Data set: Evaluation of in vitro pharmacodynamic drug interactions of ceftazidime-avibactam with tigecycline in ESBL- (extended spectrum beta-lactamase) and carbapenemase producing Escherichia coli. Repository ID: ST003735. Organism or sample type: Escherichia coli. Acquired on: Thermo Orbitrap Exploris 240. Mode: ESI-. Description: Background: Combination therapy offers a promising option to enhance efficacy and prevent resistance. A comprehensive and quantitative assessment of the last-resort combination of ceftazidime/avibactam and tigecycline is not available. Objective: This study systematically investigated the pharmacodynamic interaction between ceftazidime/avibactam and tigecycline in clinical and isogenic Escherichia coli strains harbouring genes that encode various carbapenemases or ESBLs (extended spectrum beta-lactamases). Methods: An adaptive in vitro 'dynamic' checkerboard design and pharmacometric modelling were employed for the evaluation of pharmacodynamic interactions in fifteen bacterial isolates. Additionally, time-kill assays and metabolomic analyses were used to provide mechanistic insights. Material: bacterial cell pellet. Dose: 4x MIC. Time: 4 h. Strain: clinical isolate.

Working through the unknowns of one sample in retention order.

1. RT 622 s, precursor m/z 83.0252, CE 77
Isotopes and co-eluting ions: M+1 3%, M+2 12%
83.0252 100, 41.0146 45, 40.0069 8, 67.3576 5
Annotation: Likely formula C3H4N2O ([M-H]-, ion C3H3N2O-).
Candidates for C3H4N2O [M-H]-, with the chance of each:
N-cyanoacetamide, CC(=O)NC#N, p=0.45
not listed, p=0.55

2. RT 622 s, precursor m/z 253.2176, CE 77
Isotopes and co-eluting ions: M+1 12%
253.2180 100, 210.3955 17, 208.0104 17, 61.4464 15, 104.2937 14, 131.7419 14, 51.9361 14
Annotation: Composition C16H29O2-; not identified further. This scan alone may not settle the call.

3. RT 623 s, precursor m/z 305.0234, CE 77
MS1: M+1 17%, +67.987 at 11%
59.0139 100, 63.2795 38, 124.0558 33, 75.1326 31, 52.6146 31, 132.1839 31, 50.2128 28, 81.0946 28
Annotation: Reads as salt cluster ion (C8H12O8Na3-). This scan alone may not settle the call.

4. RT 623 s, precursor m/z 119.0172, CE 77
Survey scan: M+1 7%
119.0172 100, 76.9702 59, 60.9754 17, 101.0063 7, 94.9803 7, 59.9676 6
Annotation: Best ion formula, uncertain: C4H7O2S-.
Annotated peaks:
60.9754 CHOS- (C3H6O lost)
76.9702 CHO2S- (C3H6 lost)
101.0063 C4H5OS- (H2O lost)
119.0172 C4H7O2S- precursor

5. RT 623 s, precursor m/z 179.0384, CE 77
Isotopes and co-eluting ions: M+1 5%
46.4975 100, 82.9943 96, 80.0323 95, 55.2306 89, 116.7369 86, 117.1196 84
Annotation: Best ion formula, uncertain: C6H11O4S-. This scan alone may not settle the call. Much of the strong signal is not assigned to this ion.

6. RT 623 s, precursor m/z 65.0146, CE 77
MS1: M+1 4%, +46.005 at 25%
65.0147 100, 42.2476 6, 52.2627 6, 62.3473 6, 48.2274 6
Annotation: Best ion formula, uncertain: C3HN2-. This scan alone may not settle the call.

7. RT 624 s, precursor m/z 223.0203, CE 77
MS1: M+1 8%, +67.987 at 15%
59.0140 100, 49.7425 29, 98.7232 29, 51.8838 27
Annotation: Reads as salt cluster ion (C6H9O6Na2-). This scan alone may not settle the call.

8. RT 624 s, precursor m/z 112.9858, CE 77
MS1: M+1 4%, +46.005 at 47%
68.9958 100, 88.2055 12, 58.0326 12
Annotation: Tentatively Trifluoroacetic acid, O=C(O)C(F)(F)F (C2HF3O2, [M-H]-).
Annotated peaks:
68.9958 CF3- (CO2 lost)
Candidates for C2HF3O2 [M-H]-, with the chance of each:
Trifluoroacetic acid, O=C(O)C(F)(F)F, p=0.69
2,2-difluoro-2-hydroxyacetyl fluoride, O=C(F)C(O)(F)F, p=0.07
3,3,4-trifluorodioxetane, FC1OOC1(F)F, p=0.03
not listed, p=0.21
